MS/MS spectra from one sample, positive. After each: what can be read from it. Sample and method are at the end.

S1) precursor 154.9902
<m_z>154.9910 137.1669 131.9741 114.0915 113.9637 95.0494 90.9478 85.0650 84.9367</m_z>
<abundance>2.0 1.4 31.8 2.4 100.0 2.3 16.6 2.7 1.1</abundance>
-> Probably not a sample metabolite as such: iron adduct ion, FeC4H7N2O+. (p = 0.86). Elutes at 5.0 min.

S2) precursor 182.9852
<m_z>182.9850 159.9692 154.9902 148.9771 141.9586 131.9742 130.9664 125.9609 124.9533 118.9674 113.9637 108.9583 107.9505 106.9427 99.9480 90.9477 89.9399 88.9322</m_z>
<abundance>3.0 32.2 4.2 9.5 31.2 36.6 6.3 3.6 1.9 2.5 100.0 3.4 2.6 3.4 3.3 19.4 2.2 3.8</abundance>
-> Likely inorganic or metal-containing ion. (p = 0.80). Elutes at 5.0 min.

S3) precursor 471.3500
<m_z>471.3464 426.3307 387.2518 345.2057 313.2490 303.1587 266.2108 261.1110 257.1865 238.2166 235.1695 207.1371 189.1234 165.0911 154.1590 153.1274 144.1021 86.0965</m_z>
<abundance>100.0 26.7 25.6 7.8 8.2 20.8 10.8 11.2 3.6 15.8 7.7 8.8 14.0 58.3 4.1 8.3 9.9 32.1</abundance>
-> Small ions: 154.1590 C10H20N+, 153.1274 C10H17O+, 144.1021 C7H14NO2+, 86.0965 C5H12N+. Elutes at 5.1 min.

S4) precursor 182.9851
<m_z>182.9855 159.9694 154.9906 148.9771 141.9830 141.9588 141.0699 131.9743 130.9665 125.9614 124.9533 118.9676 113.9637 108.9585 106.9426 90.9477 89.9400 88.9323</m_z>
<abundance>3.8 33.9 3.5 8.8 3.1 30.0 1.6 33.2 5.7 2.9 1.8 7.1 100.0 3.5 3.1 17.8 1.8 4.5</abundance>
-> Likely inorganic or metal-containing ion. (p = 0.80). Elutes at 5.1 min.

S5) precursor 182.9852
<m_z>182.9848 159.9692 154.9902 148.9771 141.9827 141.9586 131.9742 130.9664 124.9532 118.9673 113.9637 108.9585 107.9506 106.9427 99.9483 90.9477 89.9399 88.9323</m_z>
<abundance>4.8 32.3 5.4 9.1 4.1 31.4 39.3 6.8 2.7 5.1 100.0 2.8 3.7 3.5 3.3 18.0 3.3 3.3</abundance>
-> Likely inorganic or metal-containing ion. (p = 0.80). Elutes at 5.2 min.

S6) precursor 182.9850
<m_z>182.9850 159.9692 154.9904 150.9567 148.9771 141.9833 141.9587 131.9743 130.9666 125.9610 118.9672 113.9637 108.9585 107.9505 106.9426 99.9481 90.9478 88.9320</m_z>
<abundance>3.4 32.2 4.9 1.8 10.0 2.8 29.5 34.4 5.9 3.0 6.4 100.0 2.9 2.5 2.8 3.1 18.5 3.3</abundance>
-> Likely inorganic or metal-containing ion. (p = 0.80). Elutes at 5.3 min.

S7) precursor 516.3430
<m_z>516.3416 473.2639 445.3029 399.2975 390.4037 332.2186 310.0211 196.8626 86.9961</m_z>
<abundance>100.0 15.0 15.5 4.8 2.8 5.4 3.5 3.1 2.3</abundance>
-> Ion C27H47N3NaO5+, likely [M+Na]+ of C27H47N3O5; structure open. A better scan would help confirm this. (p = 0.71). Elutes at 5.3 min.
Annotated peaks: 516.3416 C27H47N3NaO5+ (precursor) | 445.3029 C24H42N2NaO4+ | 399.2975 C23H40N2NaO2+ | 86.9961 C3N2Na+

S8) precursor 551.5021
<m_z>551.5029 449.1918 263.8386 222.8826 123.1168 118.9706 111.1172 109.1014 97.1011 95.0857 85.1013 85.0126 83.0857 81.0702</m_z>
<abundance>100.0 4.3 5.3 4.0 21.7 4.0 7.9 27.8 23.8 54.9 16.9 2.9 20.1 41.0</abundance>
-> Tentative composition C35H67O4+. Class: Glycerolipids. (p = 0.70). Elutes at 5.4 min.
Annotated peaks: 551.5029 C35H67O4+ (precursor) | 123.1168 C9H15+ | 111.1172 C8H15+ | 109.1014 C8H13+ | 97.1011 C7H13+ | 95.0857 C7H11+ | 85.1013 C6H13+ | 83.0857 C6H11+ | 81.0702 C6H9+

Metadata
Species: Pseudomonas chlororaphis
Acquired on: Q Exactive
Genotype: wild type
Medium: LB agar
Time: 96 h
Title: Pseud Bac timecourse 2
Repository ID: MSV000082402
